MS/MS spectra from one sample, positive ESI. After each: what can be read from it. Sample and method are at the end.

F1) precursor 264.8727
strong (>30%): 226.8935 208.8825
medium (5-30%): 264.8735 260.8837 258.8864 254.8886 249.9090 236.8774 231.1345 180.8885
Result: Reads as inorganic or metal-containing ion. Retention time: 12.0 min.

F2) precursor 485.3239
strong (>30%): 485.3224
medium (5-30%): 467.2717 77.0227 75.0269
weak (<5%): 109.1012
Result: Tentative composition C28H46NaO5+. Another ion of the same compound would help confirm this. Retention time: 4.7 min.

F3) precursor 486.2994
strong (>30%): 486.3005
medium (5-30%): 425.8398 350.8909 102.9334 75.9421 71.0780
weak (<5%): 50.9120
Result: Tentative composition C27H45NNaO3S+. Another ion of the same compound would help confirm this. Retention time: 6.0 min.

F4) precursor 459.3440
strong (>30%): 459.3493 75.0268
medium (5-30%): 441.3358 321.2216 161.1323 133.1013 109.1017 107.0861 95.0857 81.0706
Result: Small ions: 161.1323 C12H17+, 133.1013 C10H13+, 109.1017 C8H13+, 107.0861 C8H11+, 95.0857 C7H11+. No confident formula. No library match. Retention time: 5.2 min.

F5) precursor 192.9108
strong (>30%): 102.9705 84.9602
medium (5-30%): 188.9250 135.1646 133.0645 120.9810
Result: Reads as inorganic or metal-containing ion. Retention time: 12.1 min.

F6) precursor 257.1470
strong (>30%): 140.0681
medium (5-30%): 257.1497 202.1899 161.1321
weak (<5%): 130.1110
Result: Tentative composition C10H22N2NaO4+. Class: Carboxylic acids and derivatives. Retention time: 6.3 min.
Peaks:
- 257.1497 = C10H22N2NaO4+ precursor
- 140.0681 = C5H11NNaO2+

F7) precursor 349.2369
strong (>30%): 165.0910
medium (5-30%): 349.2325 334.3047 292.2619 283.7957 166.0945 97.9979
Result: Tentative composition C21H33O4+. Retention time: 6.1 min.
Peaks:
- 165.0910 = C10H13O2+
Possible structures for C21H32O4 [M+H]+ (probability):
- 7'-Carboxy-alpha-chromanol, Cc1c(C)c2c(c(C)c1O)CCC(C)(CCCC(C)CCC(=O)O)O2 (0.43)
- not listed (0.57)

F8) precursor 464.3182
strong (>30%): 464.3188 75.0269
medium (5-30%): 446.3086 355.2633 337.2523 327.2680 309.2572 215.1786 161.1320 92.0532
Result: C27H46NO3S+; most likely C27H45NO3S as [M+H]+. No structure assigned. Class: Steroids and steroid derivatives. Retention time: 5.5 min.
Peaks:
- 464.3188 = C27H46NO3S+ precursor
- 446.3086 = C27H44NO2S+ loss of H2O
- 355.2633 = C24H35O2+
- 337.2523 = C24H33O+
- 327.2680 = C23H35O+
- 309.2572 = C23H33+
- 161.1320 = C12H17+
- 92.0532 = C3H10NS+
- 75.0269 = C3H7S+
Possible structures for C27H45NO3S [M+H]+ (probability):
- CSCCNC(=O)CCC(C)C1CCC2C3C(=O)CC4CC(O)CCC4(C)C3CCC12C (in silico) (0.15)
- not listed (0.85)

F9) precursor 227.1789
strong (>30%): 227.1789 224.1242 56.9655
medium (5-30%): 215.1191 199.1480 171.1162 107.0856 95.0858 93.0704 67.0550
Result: Tentative composition C17H23+. Retention time: 5.4 min.
Peaks:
- 227.1789 = C17H23+ precursor
- 199.1480 = C15H19+ loss of C2H4
- 171.1162 = C13H15+ loss of C4H8
- 107.0856 = C8H11+
- 95.0858 = C7H11+
- 93.0704 = C7H9+
- 67.0550 = C5H7+

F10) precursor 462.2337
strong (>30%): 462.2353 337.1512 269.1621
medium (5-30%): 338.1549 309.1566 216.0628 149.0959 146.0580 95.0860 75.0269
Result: Small ions: 149.0959 C10H13O+, 95.0860 C7H11+. No confident formula. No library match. Retention time: 5.1 min.

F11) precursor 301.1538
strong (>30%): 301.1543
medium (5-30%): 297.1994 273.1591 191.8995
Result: Composition C17H21N2O3+; not identified further. A better scan would help confirm this. Retention time: 6.5 min.
Peaks:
- 301.1543 = C17H21N2O3+ precursor
- 273.1591 = C16H21N2O2+ loss of CO

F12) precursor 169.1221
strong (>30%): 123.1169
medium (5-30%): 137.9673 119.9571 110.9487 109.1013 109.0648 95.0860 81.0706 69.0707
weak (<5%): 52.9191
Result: C10H17O2+; most likely C10H16O2 as [M+H]+. No structure assigned. Retention time: 7.9 min.
Peaks:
- 123.1169 = C9H15+ loss of CH2O2
- 109.1013 = C8H13+ loss of C2H4O2
- 109.0648 = C7H9O+ loss of C3H8O
- 95.0860 = C7H11+ loss of C3H6O2
- 81.0706 = C6H9+ loss of C4H8O2
- 69.0707 = C5H9+
Possible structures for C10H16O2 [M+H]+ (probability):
- Chrysanthemic acid, CC(C)=CC1C(C(=O)O)C1(C)C (0.09)
- CC1COC(=O)C2C(C)CCC12 (0.07)
- not listed (0.84)

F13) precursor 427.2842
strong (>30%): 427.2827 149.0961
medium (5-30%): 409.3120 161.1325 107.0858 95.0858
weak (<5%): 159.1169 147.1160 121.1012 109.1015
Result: Tentative composition C27H39O4+. Retention time: 6.0 min.
Peaks:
- 427.2827 = C27H39O4+ precursor
- 161.1325 = C12H17+
- 159.1169 = C12H15+
- 149.0961 = C10H13O+
- 121.1012 = C9H13+
- 109.1015 = C8H13+
- 107.0858 = C8H11+
- 95.0858 = C7H11+

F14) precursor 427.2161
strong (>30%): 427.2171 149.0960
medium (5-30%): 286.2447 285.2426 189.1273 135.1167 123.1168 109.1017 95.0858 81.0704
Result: Formula candidates: C18H35O11+ 0.74. Top candidate: [M+H]+ of C18H34O11. Under C18H35O11+: fragments: 189.1273 C13H17O+, 149.0960 C10H13O+, 135.1167 C10H15+, 123.1168 C9H15+, 109.1017 C8H13+, 95.0858 C7H11+, 81.0704 C6H9+. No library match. Retention time: 5.5 min.

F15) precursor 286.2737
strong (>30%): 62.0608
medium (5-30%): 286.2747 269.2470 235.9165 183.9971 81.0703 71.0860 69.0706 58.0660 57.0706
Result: [M+H]+ of C17H35NO2; a weak lead is Pentadecanoyl Ethanolamide, CCCCCCCCCCCCCCC(=O)NCCO or something close to it. Class: Organonitrogen compounds. Retention time: 6.7 min.
Peaks:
- 286.2747 = C17H36NO2+ precursor
- 269.2470 = C17H33O2+ loss of NH3
- 81.0703 = C6H9+
- 71.0860 = C5H11+
- 69.0706 = C5H9+
- 62.0608 = C2H8NO+
- 58.0660 = C3H8N+
- 57.0706 = C4H9+
Possible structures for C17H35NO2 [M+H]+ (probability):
- Pentadecanoyl Ethanolamide, CCCCCCCCCCCCCCC(=O)NCCO (0.55)
- not listed (0.45)

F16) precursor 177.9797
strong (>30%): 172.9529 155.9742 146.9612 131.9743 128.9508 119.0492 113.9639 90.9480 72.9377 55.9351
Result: Reads as inorganic or metal-containing ion. Retention time: 12.0 min.

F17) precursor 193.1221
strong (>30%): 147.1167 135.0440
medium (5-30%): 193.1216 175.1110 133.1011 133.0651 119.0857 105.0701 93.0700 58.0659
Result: C12H17O2+; most likely C12H16O2 as [M+H]+. No structure assigned. Retention time: 5.4 min.
Peaks:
- 193.1216 = C12H17O2+ precursor
- 175.1110 = C12H15O+ loss of H2O
- 147.1167 = C11H15+ loss of CH2O2
- 135.0440 = C8H7O2+ loss of C4H10
- 133.1011 = C10H13+ loss of C2H4O2
- 133.0651 = C9H9O+ loss of C3H8O
- 119.0857 = C9H11+ loss of C3H6O2
- 105.0701 = C8H9+ loss of C4H8O2
- 93.0700 = C7H9+

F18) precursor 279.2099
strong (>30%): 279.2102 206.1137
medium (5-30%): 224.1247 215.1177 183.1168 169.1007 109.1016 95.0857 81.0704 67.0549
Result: Tentative composition C21H27+. May be an in-source fragment. Retention time: 5.3 min.

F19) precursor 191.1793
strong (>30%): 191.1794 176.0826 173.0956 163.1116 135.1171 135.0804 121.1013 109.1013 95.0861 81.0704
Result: Composition C14H23+; not identified further. Retention time: 6.8 min.

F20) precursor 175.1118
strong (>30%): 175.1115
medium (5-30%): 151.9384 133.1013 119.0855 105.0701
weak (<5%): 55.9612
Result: C12H15O+; most likely C12H14O as [M+H]+. No structure assigned. Retention time: 6.1 min.
Peaks:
- 175.1115 = C12H15O+ precursor
- 133.1013 = C10H13+ loss of C2H2O
- 119.0855 = C9H11+ loss of C3H4O
- 105.0701 = C8H9+ loss of C4H6O
Possible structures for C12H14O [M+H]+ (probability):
- 1-(5-ethylidene-1-bicyclo[2.2.1]hept-2-enyl)prop-2-en-1-one, C=CC(=O)C12C=CC(C1)C(=CC)C2 (0.12)
- 5-(3-methylidenecyclohexa-1,5-dien-1-yl)pent-3-en-2-one, C=C1C=C(CC=CC(C)=O)C=CC1 (0.09)
- 2-hexa-1,3,5-trienylcyclohex-2-en-1-one, C=CC=CC=CC1=CCCCC1=O (0.04)
- 7,8-dimethyl-3,4-dihydro-1H-naphthalen-2-one, Cc1ccc2c(c1C)CC(=O)CC2 (0.03)
- not listed (0.72)

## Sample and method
Organism: Rattus norvegicus
MS platform: Q Exactive
Study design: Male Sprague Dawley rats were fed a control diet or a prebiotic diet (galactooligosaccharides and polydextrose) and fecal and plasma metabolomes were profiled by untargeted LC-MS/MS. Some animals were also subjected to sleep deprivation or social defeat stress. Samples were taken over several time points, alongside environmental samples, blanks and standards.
This injection: time: time point 4; strain: Sprague Dawley; method: C18 reverse phase, positive mode, Q Exactive; sleep: sleep deprivation; material: feces; treatment: control diet; extract: methanol-water methanol-water (1:1); latitude and longitude as deposited: 42.06 N, 87.67 W
Data set: ONR Primary - Stool and Plasma
Accession: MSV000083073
